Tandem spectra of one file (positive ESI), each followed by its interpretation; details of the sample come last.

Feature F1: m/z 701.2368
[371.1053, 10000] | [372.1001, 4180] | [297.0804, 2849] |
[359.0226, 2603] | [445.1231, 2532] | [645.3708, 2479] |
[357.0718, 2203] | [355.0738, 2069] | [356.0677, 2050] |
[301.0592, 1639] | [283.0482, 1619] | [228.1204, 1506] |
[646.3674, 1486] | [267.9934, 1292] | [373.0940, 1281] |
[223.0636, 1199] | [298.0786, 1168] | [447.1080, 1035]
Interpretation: Tentative formulas, best first: C41H32F3N4O4+ 0.35. RT = 565 s

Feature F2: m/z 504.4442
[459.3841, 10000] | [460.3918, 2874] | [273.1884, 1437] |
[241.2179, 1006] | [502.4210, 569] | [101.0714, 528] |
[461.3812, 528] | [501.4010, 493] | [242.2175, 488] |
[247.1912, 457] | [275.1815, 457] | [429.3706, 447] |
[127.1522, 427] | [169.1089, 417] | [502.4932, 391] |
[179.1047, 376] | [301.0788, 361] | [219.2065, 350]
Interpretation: Tentative formulas, best first: C32H58NO3+ 0.18. Precursor loses C2H7N to 459.3841. Fragments with one fitting formula: 101.0714 C4H9N2O+. RT = 540 s

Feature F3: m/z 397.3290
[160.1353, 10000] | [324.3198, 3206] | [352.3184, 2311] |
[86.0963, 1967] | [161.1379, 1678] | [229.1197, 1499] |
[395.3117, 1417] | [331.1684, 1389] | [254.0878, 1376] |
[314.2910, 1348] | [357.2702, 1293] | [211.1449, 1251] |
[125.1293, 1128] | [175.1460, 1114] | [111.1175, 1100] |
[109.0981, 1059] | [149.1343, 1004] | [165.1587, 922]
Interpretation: Fragments with one fitting formula: 111.1175 C8H15+, 86.0963 C5H12N+. Often a marker: 86.0963 (leucine or isoleucine immonium); isomers are possible. RT = 489 s

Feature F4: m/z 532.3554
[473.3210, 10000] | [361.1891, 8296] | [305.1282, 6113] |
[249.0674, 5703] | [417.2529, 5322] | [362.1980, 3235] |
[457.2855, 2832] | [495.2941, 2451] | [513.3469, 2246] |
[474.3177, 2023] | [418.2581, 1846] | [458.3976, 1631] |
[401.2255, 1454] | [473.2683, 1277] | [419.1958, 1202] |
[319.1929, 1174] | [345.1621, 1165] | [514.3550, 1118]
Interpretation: Unassigned. RT = 495 s

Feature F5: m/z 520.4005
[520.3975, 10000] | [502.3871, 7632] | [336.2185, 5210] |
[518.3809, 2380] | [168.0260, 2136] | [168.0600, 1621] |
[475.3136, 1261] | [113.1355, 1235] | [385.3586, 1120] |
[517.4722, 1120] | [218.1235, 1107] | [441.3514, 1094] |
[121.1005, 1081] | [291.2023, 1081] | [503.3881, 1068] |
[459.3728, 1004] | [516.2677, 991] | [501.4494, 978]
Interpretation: Tentative composition C31H54NO5+. RT = 531 s

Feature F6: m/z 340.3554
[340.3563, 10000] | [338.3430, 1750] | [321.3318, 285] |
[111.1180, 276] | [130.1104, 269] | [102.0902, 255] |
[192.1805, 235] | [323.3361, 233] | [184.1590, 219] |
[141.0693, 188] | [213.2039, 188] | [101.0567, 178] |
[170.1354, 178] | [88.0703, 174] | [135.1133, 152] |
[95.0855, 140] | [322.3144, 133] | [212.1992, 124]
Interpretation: Tentative composition C22H46NO+. This scan alone may not settle the call. RT = 533 s

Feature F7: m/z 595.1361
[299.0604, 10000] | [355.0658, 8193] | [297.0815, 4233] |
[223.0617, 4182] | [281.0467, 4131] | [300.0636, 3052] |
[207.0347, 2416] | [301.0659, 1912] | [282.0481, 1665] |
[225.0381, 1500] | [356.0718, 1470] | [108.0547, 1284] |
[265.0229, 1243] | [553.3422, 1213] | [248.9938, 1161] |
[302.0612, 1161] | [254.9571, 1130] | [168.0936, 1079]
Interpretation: Reads as siloxane background ion. This scan alone may not settle the call. RT = 520 s

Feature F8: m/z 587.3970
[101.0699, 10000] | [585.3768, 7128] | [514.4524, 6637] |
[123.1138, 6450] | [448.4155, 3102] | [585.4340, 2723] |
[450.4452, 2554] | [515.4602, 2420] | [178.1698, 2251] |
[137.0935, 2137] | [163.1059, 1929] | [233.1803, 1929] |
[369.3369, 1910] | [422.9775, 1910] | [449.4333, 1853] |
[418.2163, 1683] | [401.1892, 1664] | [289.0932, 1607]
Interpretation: Fragments with one fitting formula: 101.0699 C4H9N2O+. RT = 506 s

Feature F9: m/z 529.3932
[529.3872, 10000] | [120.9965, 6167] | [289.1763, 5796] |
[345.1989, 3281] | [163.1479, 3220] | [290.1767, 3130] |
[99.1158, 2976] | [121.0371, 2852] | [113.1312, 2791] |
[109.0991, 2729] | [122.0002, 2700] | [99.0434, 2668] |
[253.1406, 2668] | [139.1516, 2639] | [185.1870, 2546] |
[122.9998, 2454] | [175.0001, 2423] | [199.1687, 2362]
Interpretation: Fragments with one fitting formula: 163.1479 C12H19+, 99.1158 C7H15+. RT = 555 s

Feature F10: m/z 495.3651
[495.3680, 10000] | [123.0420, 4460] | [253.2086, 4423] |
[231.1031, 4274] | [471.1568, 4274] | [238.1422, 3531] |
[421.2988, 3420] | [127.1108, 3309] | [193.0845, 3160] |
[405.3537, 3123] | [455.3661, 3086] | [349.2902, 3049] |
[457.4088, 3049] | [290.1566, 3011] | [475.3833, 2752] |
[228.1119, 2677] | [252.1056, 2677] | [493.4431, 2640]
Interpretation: Tentative composition C29H51O6+. This scan alone may not settle the call. Some main peaks are unassigned, so the spectrum may be mixed. RT = 497 s

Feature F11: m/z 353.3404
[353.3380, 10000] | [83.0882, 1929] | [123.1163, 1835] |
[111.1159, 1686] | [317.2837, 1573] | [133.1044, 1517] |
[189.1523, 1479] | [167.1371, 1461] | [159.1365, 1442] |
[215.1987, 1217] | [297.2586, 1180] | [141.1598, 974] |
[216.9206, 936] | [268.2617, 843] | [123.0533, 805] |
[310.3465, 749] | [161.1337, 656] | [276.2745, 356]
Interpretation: Fragments with one fitting formula: 123.1163 C9H15+, 111.1159 C8H15+. RT = 519 s

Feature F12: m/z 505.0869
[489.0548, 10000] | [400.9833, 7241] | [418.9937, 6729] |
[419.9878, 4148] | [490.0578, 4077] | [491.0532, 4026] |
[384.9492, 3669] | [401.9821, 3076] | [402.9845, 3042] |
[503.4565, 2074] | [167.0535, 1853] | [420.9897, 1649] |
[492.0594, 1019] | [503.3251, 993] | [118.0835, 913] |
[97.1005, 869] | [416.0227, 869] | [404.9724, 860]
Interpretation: Fragments with one fitting formula: 97.1005 C7H13+. RT = 496 s

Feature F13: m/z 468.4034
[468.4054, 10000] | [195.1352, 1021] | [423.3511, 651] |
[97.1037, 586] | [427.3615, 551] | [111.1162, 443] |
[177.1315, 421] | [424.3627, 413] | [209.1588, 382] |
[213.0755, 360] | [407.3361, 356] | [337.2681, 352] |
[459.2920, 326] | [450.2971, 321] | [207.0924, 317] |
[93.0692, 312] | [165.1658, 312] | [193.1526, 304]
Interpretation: Tentative composition C28H54NO4+. This scan alone may not settle the call. RT = 500 s

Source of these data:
Organism: Homo sapiens
Mass spectrometer: maXis
Sample metadata: material: saliva; extract: methanol-water (4:1); dentition stage: Mixed; clinical group: healthy, caries free; method: C18 reverse phase, ESI positive, maXis
Project: Children Saliva
